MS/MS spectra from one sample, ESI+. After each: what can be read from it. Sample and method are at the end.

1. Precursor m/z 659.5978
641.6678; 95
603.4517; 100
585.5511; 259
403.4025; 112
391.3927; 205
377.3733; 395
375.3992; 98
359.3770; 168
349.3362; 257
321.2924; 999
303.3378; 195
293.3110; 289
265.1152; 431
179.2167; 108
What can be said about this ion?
Ion formula probably C43H79O4+. A better scan would help confirm this. Retention time: 4380 s.

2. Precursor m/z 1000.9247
701.6437; 375 C46H85O4+
265.2527; 225 C18H33O+
149.1326; 193 C11H17+
137.1324; 160 C10H17+
135.1169; 419 C10H15+
123.1168; 327 C9H15+
121.1013; 497 C9H13+
111.1170; 215 C8H15+
109.1013; 734 C8H13+
107.0857; 142 C8H11+
100.1123; 319
97.1014; 461 C7H13+
95.0857; 999 C7H11+
93.0700; 257 C7H9+
What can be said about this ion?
Ion formula probably C64H122NO6+. Estimated probability 0.62. Retention time: 4387 s.

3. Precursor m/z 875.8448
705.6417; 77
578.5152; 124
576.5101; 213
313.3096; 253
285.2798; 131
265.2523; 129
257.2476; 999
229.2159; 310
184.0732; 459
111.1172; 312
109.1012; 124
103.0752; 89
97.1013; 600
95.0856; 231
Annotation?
Low-mass fragments fit 111.1172 C8H15+, 109.1012 C8H13+, 97.1013 C7H13+, 95.0856 C7H11+. No confident formula. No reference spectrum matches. Retention time: 4387 s.

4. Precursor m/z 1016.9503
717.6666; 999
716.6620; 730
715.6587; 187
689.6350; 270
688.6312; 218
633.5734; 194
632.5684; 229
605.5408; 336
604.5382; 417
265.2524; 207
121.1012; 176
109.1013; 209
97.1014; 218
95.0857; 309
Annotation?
Ion formula C65H124NO6+; adduct and structure open. Class: Glycerolipids. The selected precursor is its M+2 isotope peak. Estimated probability 0.93. Retention time: 4389 s.

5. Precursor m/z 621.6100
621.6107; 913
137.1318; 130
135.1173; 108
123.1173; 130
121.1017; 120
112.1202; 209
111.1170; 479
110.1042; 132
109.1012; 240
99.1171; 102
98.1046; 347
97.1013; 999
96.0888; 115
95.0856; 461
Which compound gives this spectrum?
Low-mass fragments fit 137.1318 C10H17+, 135.1173 C10H15+, 123.1173 C9H15+, 121.1017 C9H13+, 111.1170 C8H15+, 109.1012 C8H13+, 99.1171 C7H15+, 97.1013 C7H13+, 95.0856 C7H11+. Tentative formulas, best first: C43H77N2+, score 0.14. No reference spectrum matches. Retention time: 4390 s.

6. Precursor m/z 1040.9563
743.6888; 249 C49H91O4+
741.6744; 999 C49H89O4+
715.6566; 232 C47H87O4+
713.6438; 655 C47H85O4+
687.6277; 267 C45H83O4+
657.5822; 298 C43H77O4+
631.5660; 593 C41H75O4+
629.5505; 382 C41H73O4+
265.2517; 223 C18H33O+
135.1168; 297 C10H15+
121.1012; 296 C9H13+
109.1012; 502 C8H13+
97.1012; 254 C7H13+
95.0856; 625 C7H11+
Identity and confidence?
Ion formula probably C67H126NO6+. Retention time: 4393 s.

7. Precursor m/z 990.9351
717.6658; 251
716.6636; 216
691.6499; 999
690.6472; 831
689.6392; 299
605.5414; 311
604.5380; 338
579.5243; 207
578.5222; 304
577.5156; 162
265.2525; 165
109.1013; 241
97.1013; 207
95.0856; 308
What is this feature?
Low-mass fragments fit 109.1013 C8H13+, 97.1013 C7H13+, 95.0856 C7H11+. No confident formula. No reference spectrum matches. Retention time: 4399 s.

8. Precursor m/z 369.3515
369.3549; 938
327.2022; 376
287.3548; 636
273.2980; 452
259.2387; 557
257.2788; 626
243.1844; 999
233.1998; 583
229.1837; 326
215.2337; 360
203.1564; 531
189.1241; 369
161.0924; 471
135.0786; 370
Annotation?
Low-mass fragments fit 161.0924 C6H13N2O3+. No confident formula. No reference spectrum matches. Retention time: 4406 s.

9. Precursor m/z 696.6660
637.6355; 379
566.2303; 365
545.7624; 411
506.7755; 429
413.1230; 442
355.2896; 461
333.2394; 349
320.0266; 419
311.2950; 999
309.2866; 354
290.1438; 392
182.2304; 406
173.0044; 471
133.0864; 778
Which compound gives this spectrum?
Ion formula probably C47H86NO2+. Retention time: 4414 s.

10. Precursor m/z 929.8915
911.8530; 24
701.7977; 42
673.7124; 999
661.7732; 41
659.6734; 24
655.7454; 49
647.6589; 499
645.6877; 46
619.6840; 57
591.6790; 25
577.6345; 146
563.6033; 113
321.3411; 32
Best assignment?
Ion formula probably C61H117O5+. A better scan would help confirm this. Retention time: 4416 s.

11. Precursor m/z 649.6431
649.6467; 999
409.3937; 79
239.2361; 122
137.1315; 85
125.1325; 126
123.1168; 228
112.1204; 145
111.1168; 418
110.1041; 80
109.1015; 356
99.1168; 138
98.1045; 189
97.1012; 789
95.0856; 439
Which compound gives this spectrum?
Low-mass fragments fit 125.1325 C9H17+, 123.1168 C9H15+, 111.1168 C8H15+, 109.1015 C8H13+, 99.1168 C7H15+, 97.1012 C7H13+, 95.0856 C7H11+. No confident formula. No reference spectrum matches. Retention time: 4428 s.

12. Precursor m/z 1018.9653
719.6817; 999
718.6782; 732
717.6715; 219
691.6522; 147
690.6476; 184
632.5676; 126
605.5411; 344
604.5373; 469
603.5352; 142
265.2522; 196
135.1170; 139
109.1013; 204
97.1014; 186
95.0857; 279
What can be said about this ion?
Ion formula probably C65H126NO6+. Class: Glycerolipids. The selected precursor is its M+2 isotope peak. Estimated probability 0.90. Retention time: 4429 s.

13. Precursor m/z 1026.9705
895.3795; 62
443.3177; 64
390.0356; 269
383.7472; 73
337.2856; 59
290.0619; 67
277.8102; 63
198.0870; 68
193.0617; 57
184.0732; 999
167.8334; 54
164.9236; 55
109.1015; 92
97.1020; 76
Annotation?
Low-mass fragments fit 109.1015 C8H13+, 97.1020 C7H13+. No confident formula. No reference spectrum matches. Retention time: 4438 s.

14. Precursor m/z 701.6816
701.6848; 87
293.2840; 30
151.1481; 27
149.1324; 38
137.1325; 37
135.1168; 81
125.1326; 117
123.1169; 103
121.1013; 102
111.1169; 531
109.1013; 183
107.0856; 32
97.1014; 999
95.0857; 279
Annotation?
Tentative formulas, best first: C47H89O3+, score 0.88. Top candidate: [M+H]+ of C47H88O3. If C47H89O3+: peaks explained: 135.1168 C10H15+, 125.1326 C9H17+, 123.1169 C9H15+, 121.1013 C9H13+, 111.1169 C8H15+, 109.1013 C8H13+, 97.1014 C7H13+, 95.0857 C7H11+. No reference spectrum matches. Retention time: 4449 s.

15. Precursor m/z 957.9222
285.2787; 153 C18H37O2+
257.2475; 283 C16H33O2+
163.1487; 97 C12H19+
149.1329; 196 C11H17+
139.1118; 138 C9H15O+
135.1171; 229 C10H15+
123.1173; 204 C9H15+
121.1015; 184 C9H13+
111.1169; 455 C8H15+
109.1013; 339 C8H13+
107.0855; 98 C8H11+
97.1014; 999 C7H13+
95.0858; 583 C7H11+
93.0702; 142 C7H9+
Annotation?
Ion formula probably C63H121O5+. Retention time: 4451 s.

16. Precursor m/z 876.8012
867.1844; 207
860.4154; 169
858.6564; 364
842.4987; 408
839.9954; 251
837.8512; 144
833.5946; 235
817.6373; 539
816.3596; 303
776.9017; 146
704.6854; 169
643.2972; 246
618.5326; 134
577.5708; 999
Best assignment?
Ion formula probably C55H106NO6+. Retention time: 4460 s.

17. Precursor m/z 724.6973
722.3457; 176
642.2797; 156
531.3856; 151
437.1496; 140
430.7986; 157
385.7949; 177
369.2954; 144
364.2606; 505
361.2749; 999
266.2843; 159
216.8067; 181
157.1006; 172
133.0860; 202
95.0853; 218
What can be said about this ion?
Ion formula probably C49H90NO2+. Retention time: 4461 s.

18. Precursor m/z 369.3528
369.3515; 999 precursor
327.0778; 132
259.2421; 69 C19H31+ (C8H14 lost)
243.2106; 61 C18H27+ (C9H18 lost)
215.1794; 58 C16H23+ (C11H22 lost)
203.1792; 53 C15H23+ (C12H22 lost)
189.1636; 54 C14H21+ (C13H24 lost)
175.1480; 62 C13H19+ (C14H26 lost)
161.1325; 150 C12H17+
149.1324; 62 C11H17+
147.1168; 149 C11H15+
135.1168; 117 C10H15+
109.1013; 85 C8H13+
95.0857; 63 C7H11+
Which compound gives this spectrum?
[M+H-H2O]+ of C27H46O; a weak lead is Cholesterol, CC(C)CCCC(C)C1CCC2C3CC=C4CC(O)CCC4(C)C3CCC12C or something close to it. Class: Steroids and steroid derivatives. Estimated probability 0.61. Retention time: 4470 s.
Possible structures for C27H46O [M+H-H2O]+ (probability): Cholesterol, CC(C)CCCC(C)C1CCC2C3CC=C4CC(O)CCC4(C)C3CCC12C (31%) | something else (69%)

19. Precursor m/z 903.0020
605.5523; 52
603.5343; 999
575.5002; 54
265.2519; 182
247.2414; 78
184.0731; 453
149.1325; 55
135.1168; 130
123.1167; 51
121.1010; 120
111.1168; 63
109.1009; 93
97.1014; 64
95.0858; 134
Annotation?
Low-mass fragments fit 149.1325 C11H17+, 135.1168 C10H15+, 123.1167 C9H15+, 121.1010 C9H13+, 111.1168 C8H15+, 109.1009 C8H13+, 97.1014 C7H13+, 95.0858 C7H11+. No confident formula. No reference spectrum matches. Retention time: 4475 s.

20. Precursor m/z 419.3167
360.8406; 151
341.3620; 40
263.8926; 35
222.9758; 40
207.9534; 33
195.0909; 42
149.0232; 999 C8H5O3+
141.1199; 33
135.0803; 172 C9H11O+
123.1163; 42 C9H15+
123.0800; 57 C8H11O+
117.0698; 55 C9H9+
109.1014; 54 C8H13+
94.0411; 34
Which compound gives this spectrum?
C26H43O4+; most likely C26H42O4 as [M+H]+. No structure assigned. Class: Benzene and substituted derivatives. Estimated probability 0.86. Retention time: 4487 s.
Possible structures for C26H42O4 [M+H]+ (probability): Diisononyl phthalate, CC(C)CCCCCCOC(=O)c1ccccc1C(=O)OCCCCCCC(C)C (30%) | Dinonyl phthalate, CCCCCCCCCOC(=O)c1ccccc1C(=O)OCCCCCCCCC (3%) | Octyl decyl phthalate, CCCCCCCCCCOC(=O)c1ccccc1C(=O)OCCCCCCCC (3%) | something else (64%)

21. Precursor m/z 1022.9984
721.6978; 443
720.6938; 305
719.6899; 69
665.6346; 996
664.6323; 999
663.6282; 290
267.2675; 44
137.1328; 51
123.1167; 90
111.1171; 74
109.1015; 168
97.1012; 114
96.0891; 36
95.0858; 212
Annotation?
Ion formula C65H130NO6+; adduct and structure open. Class: Glycerolipids. The selected precursor is its M+2 isotope peak. Estimated probability 0.93. Retention time: 4495 s.

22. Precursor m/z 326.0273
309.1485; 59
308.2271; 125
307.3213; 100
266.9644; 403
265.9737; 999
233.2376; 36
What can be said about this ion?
Likely inorganic or metal-containing ion. A better scan would help confirm this. Estimated probability 0.78. Retention time: 4502 s.

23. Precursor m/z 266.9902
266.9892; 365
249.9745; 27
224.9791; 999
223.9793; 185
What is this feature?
Likely inorganic or metal-containing ion. Estimated probability 0.80. Retention time: 4510 s.

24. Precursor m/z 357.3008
332.9378; 43
315.1783; 49
314.9278; 56
288.0057; 52
287.0063; 560
286.8963; 41
286.0082; 108
285.0121; 88
268.9945; 73
207.9704; 52
149.1327; 48 C11H17+
115.0390; 999 C5H7O3+
97.1020; 43 C7H13+
95.0860; 41 C7H11+
Which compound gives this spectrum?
C21H41O4+; most likely C21H40O4 as [M+H]+. No structure assigned. Class: Fatty Acyls. Estimated probability 0.70. Retention time: 4518 s.

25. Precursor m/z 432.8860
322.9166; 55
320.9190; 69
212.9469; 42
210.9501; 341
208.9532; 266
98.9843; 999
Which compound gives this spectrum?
Likely inorganic or metal-containing ion. Estimated probability 0.80. Retention time: 4524 s.

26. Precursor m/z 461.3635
461.3701; 169
429.0870; 60
424.4513; 64
403.7709; 62
223.9781; 216
222.9763; 461
172.8624; 65
149.0232; 999 C8H5O3+
135.9583; 55
133.0869; 91
123.0799; 114 C8H11O+
106.8715; 87
96.9255; 55
95.0853; 63 C7H11+
Which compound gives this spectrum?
C29H49O4+; most likely C29H48O4 as [M+H]+. No structure assigned. Class: Benzene and substituted derivatives. Estimated probability 0.81. Retention time: 4533 s.
Possible structures for C29H48O4 [M+H]+ (probability): 1-O-decyl 2-O-undecyl benzene-1,2-dicarboxylate, CCCCCCCCCCCOC(=O)c1ccccc1C(=O)OCCCCCCCCCC (15%) | 2-henicosoxycarbonylbenzoic acid, CCCCCCCCCCCCCCCCCCCCCOC(=O)c1ccccc1C(=O)O (5%) | 1-O-octyl 2-O-tridecyl benzene-1,2-dicarboxylate, CCCCCCCCCCCCCOC(=O)c1ccccc1C(=O)OCCCCCCCC (4%) | something else (76%)

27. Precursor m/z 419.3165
419.3173; 206 precursor
401.3683; 41
383.1945; 37
369.2422; 34
360.8394; 182
277.7809; 45
257.2729; 39
197.8424; 36
149.0232; 999 C8H5O3+
135.0803; 176 C9H11O+
Best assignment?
C26H43O4+; most likely C26H42O4 as [M+H]+. No structure assigned. Estimated probability 0.83. Retention time: 4555 s.
Possible structures for C26H42O4 [M+H]+ (probability): Diisononyl phthalate, CC(C)CCCCCCOC(=O)c1ccccc1C(=O)OCCCCCCC(C)C (30%) | Octyl decyl phthalate, CCCCCCCCCCOC(=O)c1ccccc1C(=O)OCCCCCCCC (4%) | something else (66%)

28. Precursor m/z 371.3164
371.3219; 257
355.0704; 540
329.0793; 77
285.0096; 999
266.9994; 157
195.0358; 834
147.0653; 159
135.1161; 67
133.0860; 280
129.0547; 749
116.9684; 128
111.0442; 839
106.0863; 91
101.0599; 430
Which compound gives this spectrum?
Ion formula C22H43O4+; adduct and structure open. Retention time: 4558 s.

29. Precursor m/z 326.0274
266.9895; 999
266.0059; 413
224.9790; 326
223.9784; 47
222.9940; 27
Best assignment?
Likely inorganic or metal-containing ion. A better scan would help confirm this. Estimated probability 0.78. Retention time: 4564 s.

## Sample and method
Organism or sample type: Homo sapiens
Instrument: LTQ Orbitrap Velos
Sample: treatment: mock infection; time: 24 h; method: lipidomics LC-MS/MS, positive mode, C18 column, LTQ Orbitrap Velos; extract: MPLEx chloroform/methanol, organic phase (lipids); strain: Calu-3; material: cultured lung cells, lipid extract
Project: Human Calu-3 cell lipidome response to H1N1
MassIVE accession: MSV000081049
